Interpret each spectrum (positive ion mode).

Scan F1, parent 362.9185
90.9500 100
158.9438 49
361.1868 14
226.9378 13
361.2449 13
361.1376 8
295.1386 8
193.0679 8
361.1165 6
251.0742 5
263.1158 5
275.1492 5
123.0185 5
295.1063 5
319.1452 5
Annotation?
Likely inorganic or metal-containing ion. Estimated probability 0.80. Observed at 527 s.

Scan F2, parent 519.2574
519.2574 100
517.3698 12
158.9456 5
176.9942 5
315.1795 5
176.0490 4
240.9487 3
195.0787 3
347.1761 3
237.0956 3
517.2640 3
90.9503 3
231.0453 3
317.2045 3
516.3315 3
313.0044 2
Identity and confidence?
Tentative composition C27H34F3N4O3+. A better scan would help confirm this. Observed at 489 s.

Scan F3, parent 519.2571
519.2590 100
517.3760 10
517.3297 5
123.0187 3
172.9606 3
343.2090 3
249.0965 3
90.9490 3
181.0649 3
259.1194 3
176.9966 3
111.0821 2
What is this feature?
Tentative composition C27H34F3N4O3+. A better scan would help confirm this. Observed at 459 s.

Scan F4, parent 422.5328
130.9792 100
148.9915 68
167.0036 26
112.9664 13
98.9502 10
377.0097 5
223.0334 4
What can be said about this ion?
Likely inorganic or metal-containing ion. Estimated probability 0.80. Observed at 581 s.

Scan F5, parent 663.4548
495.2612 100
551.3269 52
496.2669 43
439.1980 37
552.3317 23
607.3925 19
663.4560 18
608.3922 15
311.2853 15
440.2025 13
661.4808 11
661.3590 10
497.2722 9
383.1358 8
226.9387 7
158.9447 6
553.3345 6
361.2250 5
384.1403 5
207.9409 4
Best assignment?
Ion formula C42H64O4P+; adduct and structure open. A better scan would help confirm this. Observed at 510 s.

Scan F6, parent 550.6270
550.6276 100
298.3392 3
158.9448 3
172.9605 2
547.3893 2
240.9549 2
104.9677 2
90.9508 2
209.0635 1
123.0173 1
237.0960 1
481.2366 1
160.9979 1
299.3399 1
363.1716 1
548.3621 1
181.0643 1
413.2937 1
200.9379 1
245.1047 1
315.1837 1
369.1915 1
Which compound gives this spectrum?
Likely inorganic or metal-containing ion. A better scan would help confirm this. Estimated probability 0.78. Observed at 521 s.

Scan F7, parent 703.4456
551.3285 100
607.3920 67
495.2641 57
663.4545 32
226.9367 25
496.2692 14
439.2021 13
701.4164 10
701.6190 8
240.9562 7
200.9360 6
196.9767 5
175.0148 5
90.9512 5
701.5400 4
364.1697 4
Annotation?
Tentative composition C42H65NaO5P+. Estimated probability 0.87. Observed at 497 s.
Fragment ions: 495.2641 C28H41NaO4P+; 551.3285 C34H48O4P+; 607.3920 C38H56O4P+; 663.4545 C42H64O4P+

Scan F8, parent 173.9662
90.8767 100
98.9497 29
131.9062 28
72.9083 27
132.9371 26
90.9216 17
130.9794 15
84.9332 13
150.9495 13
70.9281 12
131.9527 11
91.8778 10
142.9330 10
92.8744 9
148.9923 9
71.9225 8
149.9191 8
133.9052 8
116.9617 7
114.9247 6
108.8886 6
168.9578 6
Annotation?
Likely inorganic or metal-containing ion. Estimated probability 0.80. Observed at 571 s.

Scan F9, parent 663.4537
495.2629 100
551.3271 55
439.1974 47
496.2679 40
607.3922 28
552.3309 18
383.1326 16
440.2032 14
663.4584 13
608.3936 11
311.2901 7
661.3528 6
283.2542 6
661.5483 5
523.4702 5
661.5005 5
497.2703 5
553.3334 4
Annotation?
Ion formula C42H64O4P+; adduct and structure open. A better scan would help confirm this. Observed at 419 s.

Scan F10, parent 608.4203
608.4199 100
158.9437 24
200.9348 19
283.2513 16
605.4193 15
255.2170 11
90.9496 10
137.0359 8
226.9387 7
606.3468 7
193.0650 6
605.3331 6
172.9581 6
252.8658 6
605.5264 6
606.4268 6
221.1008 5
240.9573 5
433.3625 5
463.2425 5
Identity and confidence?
Tentative composition C31H64NO6P2+. A better scan would help confirm this. Observed at 477 s.

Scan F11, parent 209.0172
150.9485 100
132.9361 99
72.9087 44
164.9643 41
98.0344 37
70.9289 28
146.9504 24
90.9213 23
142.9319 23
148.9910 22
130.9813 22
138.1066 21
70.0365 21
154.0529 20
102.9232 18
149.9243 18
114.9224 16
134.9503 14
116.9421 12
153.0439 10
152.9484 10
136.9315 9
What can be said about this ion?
Likely inorganic or metal-containing ion. Estimated probability 0.80. Observed at 574 s.

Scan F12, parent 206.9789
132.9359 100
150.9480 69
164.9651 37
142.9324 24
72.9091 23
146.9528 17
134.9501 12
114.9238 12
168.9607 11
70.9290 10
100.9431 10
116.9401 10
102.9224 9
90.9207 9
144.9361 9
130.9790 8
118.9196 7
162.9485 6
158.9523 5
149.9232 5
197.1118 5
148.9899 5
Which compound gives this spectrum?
Likely inorganic or metal-containing ion. Estimated probability 0.80. Observed at 578 s.

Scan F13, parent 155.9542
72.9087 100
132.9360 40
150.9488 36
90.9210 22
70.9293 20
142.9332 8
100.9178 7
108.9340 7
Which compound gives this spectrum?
Likely inorganic or metal-containing ion. Estimated probability 0.80. Observed at 568 s.

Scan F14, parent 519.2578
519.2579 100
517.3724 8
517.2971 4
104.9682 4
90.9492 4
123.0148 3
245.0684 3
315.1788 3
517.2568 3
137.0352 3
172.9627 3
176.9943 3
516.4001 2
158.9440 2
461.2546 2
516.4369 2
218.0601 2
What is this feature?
Tentative composition C27H34F3N4O3+. A better scan would help confirm this. Observed at 532 s.

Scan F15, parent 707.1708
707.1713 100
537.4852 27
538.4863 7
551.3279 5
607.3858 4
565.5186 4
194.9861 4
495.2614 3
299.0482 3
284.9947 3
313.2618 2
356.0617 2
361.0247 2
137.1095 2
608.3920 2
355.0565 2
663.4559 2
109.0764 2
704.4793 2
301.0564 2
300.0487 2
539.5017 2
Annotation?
Small ions: 109.0764 C6H9N2+. Observed at 415 s.

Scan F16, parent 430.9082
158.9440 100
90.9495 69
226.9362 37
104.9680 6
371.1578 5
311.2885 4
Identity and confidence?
Likely inorganic or metal-containing ion. Estimated probability 0.80. Observed at 559 s.

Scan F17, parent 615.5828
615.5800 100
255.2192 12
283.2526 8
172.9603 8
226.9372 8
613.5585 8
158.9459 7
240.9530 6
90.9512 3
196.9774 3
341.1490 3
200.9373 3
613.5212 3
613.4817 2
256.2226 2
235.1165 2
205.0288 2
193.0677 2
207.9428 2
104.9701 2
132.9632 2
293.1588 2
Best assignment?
Likely inorganic or metal-containing ion. Estimated probability 0.80. Observed at 529 s.

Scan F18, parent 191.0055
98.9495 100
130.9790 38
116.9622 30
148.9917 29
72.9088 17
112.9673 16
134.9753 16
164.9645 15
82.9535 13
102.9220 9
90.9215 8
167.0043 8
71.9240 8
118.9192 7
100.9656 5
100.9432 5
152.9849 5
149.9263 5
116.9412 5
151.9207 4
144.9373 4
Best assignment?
Likely inorganic or metal-containing ion. Estimated probability 0.80. Observed at 573 s.

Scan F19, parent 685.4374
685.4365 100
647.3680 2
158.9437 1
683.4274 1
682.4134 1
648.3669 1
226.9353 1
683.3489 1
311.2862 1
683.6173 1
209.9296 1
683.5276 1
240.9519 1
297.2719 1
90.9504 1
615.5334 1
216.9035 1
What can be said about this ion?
Ion formula C42H63NaO4P+; adduct and structure open. Another ion of the same compound would help confirm this. Observed at 470 s.

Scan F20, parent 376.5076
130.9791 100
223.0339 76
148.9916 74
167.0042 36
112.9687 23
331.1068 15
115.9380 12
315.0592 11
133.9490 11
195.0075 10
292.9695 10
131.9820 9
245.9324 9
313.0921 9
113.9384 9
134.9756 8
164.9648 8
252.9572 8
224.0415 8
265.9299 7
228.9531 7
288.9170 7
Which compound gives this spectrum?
Likely inorganic or metal-containing ion. A better scan would help confirm this. Estimated probability 0.78. Observed at 572 s.

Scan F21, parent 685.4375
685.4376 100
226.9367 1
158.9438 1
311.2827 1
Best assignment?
Ion formula C42H63NaO4P+; adduct and structure open. Another ion of the same compound would help confirm this. Observed at 534 s.

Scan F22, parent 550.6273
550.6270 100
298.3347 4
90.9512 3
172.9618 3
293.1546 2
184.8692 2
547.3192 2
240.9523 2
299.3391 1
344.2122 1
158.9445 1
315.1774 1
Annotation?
Likely inorganic or metal-containing ion. A better scan would help confirm this. Estimated probability 0.78. Observed at 482 s.

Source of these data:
Species named by the depositors: Skin microbe isolates
Acquired on: impact HD
Medium: TSB
Material: culture extract of skin isolate
Extract: SPE HLB, 100% MeOH elution
Setting: human skin isolate
Data set: Human Skin Microbiome Isolates
Keywords: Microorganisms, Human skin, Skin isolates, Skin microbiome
